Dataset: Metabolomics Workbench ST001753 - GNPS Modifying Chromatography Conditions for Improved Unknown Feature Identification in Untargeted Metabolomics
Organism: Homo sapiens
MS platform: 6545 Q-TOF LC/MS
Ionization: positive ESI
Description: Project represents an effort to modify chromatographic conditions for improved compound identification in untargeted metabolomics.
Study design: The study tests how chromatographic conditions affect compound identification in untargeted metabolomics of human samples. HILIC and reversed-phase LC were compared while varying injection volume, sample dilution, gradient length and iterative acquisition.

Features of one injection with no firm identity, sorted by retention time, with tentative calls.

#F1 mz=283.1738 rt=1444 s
{"peakList": {"45.034": [1000, "C2H5O+"], "89.059": [508, "C4H9O2+"], "177.088": 188, "80.949": 97, "133.085": 80, "177.107": 79, "181.046": 52, "204.135": 49, "46.036": 45}}
ID: [M+H]+ of C12H26O7; best candidate, uncertain: Hexaethylene glycol, OCCOCCOCCOCCOCCOCCO. Another ion of the same compound would help confirm this. (p = 0.51)

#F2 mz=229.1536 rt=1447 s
{"peakList": {"229.153": [1000, "C11H21N2O3+ precursor"], "142.085": [398, "C7H12NO2+"], "70.065": [346, "C4H8N+"], "58.065": [91, "C3H8N+"], "43.019": 70, "42.035": 67, "148.092": 65, "60.080": [59, "C3H10N+"], "84.090": 35, "114.051": 29, "107.061": [26, "C6H7N2+"], "69.066": 16}}
ID: [M]+ of C11H21N2O3; a weak lead is Tmap, CC(C(=O)N1CCCC1C(=O)[O-])[N+](C)(C)C or something close to it. Likely class: Carboxylic acids and derivatives. (p = 0.51).
Ranked candidates for C11H20N2O3 [M]+: Tmap, CC(C(=O)N1CCCC1C(=O)[O-])[N+](C)(C)C 0.39; something else 0.61

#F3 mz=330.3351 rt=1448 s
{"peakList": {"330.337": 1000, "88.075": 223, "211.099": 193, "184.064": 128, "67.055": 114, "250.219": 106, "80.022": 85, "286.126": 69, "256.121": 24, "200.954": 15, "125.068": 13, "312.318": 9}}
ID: Ion formula probably C20H44NO2+.

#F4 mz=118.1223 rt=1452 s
{"peakList": {"59.073": 1000, "58.066": [602, "C3H8N+"], "44.050": [145, "C2H6N+"], "72.081": [140, "C4H10N+"], "45.034": [61, "C2H5O+"], "100.112": [48, "C6H14N+"], "118.123": [47, "C6H16NO+ precursor"], "46.065": [42, "C2H8N+"]}}
ID: Likely N,N-Diethylethanolamine, CCN(CC)CCO (C6H15NO, [M+H]+). Likely class: Organonitrogen compounds. (p = 0.80).
Ranked candidates for C6H15NO [M+H]+: N,N-Diethylethanolamine, CCN(CC)CCO 0.80; something else 0.20

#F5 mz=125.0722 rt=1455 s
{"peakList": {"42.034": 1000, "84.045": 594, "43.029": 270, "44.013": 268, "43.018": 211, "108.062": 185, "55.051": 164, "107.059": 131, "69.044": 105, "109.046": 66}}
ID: By mass alone: 69.044 C3H5N2+, 43.018 C2H3O+, 42.034 C2H4N+.

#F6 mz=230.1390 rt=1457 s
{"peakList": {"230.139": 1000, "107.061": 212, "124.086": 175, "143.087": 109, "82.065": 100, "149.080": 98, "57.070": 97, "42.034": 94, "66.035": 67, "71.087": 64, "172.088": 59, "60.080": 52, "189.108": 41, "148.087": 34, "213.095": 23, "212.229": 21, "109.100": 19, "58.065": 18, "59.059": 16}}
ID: Ion formula probably C12H16N5+. This spectrum alone may not be enough to confirm it.

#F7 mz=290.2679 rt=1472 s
{"peakList": {"242.247": [1000, "C15H32NO+"], "290.268": [975, "C16H36NO3+ precursor"], "216.978": 453, "58.066": 441, "71.087": 332, "171.097": 228, "57.069": [207, "C4H9+"], "74.060": [203, "C3H8NO+"], "86.060": [195, "C4H8NO+"], "43.018": [184, "C2H3O+"], "56.046": 143, "118.084": 128, "122.080": [103, "C4H12NO3+"], "83.087": 100, "41.038": [57, "C3H5+"], "165.113": 55, "124.075": 51}}
ID: Ion C16H36NO3+, likely [M+H]+ of C16H35NO3; structure open. (p = 0.77).
Ranked candidates for C16H32O3 [M+NH4]+: 16-hydroxypalmitic acid, O=C(O)CCCCCCCCCCCCCCCO 0.07; hydroxyhexadecanoate, CCCCCCCCCCCCCCC(O)C(=O)O 0.05; something else 0.88

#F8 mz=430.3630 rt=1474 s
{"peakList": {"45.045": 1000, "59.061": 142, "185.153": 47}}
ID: Ranked ion formulas (unconfirmed): C23H48N3O4+ (47% of fragment height).

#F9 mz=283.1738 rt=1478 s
{"peakList": {"45.034": [1000, "C2H5O+"], "89.060": [254, "C4H9O2+"], "133.084": 150, "97.104": 84, "109.061": 69, "134.100": 58, "138.095": 40}}
ID: [M+H]+ of C12H26O7; best candidate, uncertain: Hexaethylene glycol, OCCOCCOCCOCCOCCOCCO. Another ion of the same compound would help confirm this. (p = 0.52)

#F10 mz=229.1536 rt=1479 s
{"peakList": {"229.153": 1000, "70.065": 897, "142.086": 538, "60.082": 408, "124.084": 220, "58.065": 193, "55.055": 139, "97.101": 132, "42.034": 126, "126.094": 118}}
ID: By mass alone: 97.101 C7H13+, 70.065 C4H8N+, 58.065 C3H8N+, 55.055 C4H7+, 42.034 C2H4N+. Often a marker: 70.065 (proline immonium); isomers are possible.

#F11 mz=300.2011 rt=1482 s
{"peakList": {"89.060": [1000, "C4H9O2+"], "45.034": [854, "C2H5O+"], "210.184": 394, "283.172": 213, "133.085": [186, "C6H13O3+"], "208.059": 171, "192.171": 127, "123.115": 49, "283.274": 40}}
ID: Likely Hexaethylene glycol, OCCOCCOCCOCCOCCOCCO (C12H26O7, [M+NH4]+). (p = 0.88).
Ranked candidates for C12H26O7 [M+NH4]+: Hexaethylene glycol, OCCOCCOCCOCCOCCOCCO 0.88; something else 0.12

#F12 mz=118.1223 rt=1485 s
{"peakList": {"59.073": 1000, "58.065": [880, "C3H8N+"], "44.051": 335, "72.081": [201, "C4H10N+"], "45.034": [182, "C2H5O+"], "118.123": [105, "C6H16NO+ precursor"], "100.111": [94, "C6H14N+"], "74.097": [61, "C4H12N+"], "42.035": 46}}
ID: Likely N,N-Diethylethanolamine, CCN(CC)CCO (C6H15NO, [M+H]+). Likely class: Organonitrogen compounds. (p = 0.80).
Ranked candidates for C6H15NO [M+H]+: N,N-Diethylethanolamine, CCN(CC)CCO 0.80; something else 0.20

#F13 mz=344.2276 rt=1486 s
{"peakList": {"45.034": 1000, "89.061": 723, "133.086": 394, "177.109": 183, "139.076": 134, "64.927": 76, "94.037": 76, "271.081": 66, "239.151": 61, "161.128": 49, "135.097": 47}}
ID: By mass alone: 89.061 C4H9O2+, 45.034 C2H5O+. Often a marker: 89.061 (polyethylene glycol unit); isomers are possible.

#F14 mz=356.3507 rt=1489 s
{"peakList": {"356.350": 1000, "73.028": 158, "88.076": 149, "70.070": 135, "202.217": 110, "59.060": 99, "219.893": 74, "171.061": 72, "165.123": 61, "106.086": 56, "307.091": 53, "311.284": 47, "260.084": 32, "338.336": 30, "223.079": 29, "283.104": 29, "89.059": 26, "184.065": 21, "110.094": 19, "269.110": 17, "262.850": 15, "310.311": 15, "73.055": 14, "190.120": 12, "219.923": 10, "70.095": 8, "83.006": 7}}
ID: Ion formula probably C22H46NO2+.

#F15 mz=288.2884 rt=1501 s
{"peakList": {"288.290": [1000, "C17H38NO2+ precursor"], "106.085": [542, "C4H12NO2+"], "226.210": 193, "70.066": 147, "121.070": 52, "135.114": 45, "207.134": 43, "71.086": [33, "C5H11+"], "45.045": 27}}
ID: The ion is C17H38NO2+. (p = 0.98).
Ranked candidates for C17H34O2 [M+NH4]+: FA 17:0, CCCCCCCCCCCCCCCCC(=O)O 0.30; Methyl hexadecanoate, CCCCCCCCCCCCCCCC(=O)OC 0.13; something else 0.57

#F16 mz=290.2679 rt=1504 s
{"peakList": {"290.267": [1000, "C16H36NO3+ precursor"], "58.066": [343, "C3H8N+"], "242.250": 308, "100.111": [307, "C6H14N+"], "60.045": [174, "C2H6NO+"], "41.039": [173, "C3H5+"], "118.083": 164, "74.059": [159, "C3H8NO+"], "86.059": [144, "C4H8NO+"], "88.076": [139, "C4H10NO+"], "273.050": 109, "122.080": [106, "C4H12NO3+"], "230.051": 91, "125.056": 73, "189.107": 54, "55.057": 43, "169.087": 42, "273.268": 42, "254.249": [37, "C16H32NO+"], "123.112": 27, "55.064": 18}}
ID: Ion formula probably C16H36NO3+. (p = 0.76).
Ranked candidates: 16-hydroxypalmitic acid, O=C(O)CCCCCCCCCCCCCCCO as [M+NH4]+ 0.27; N,N-bis(2-hydroxyethyl)dodecan-1-amine oxide, CCCCCCCCCCCC[N+]([O-])(CCO)CCO as [M+H]+ 0.04; something else 0.69
